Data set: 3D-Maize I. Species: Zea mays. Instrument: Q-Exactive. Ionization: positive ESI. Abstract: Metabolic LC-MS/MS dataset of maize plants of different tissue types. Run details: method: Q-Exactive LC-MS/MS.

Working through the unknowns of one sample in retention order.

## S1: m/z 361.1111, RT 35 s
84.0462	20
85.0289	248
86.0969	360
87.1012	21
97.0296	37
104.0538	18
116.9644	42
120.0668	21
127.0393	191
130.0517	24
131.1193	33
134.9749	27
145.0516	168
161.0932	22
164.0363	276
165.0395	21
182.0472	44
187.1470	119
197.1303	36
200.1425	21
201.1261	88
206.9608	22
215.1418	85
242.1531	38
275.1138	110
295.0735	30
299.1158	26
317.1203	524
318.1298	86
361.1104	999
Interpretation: Fragments with one fitting formula: 127.0393 C6H7O3+, 86.0969 C5H12N+, 85.0289 C4H5O2+. No confident formula. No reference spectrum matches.

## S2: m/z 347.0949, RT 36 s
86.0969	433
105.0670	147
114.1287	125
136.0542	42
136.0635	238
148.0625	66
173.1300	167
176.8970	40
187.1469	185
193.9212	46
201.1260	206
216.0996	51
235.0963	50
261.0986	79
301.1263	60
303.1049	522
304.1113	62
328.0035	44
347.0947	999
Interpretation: Losses from the precursor: CO2 to 303.1049. Fragments with one fitting formula: 86.0969 C5H12N+. No confident formula. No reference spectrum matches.

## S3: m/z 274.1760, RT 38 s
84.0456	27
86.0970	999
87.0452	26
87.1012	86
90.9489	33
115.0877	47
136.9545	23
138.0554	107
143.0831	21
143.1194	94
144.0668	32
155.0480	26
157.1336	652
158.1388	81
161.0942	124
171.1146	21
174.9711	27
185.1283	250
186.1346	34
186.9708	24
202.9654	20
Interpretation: Best ion formula, uncertain: C12H24N3O4+. The call may need more than this one scan. Estimated probability 0.68.
Ranked candidates for C12H23N3O4 [M+H]+: Leu-Ala-Ala, CC(C)CC(N)C(=O)NC(C)C(=O)NC(C)C(=O)O, p=0.10 | Ile-Ala-Ala, CCC(C)C(N)C(=O)NC(C)C(=O)NC(C)C(=O)O, p=0.09 | something else, p=0.81
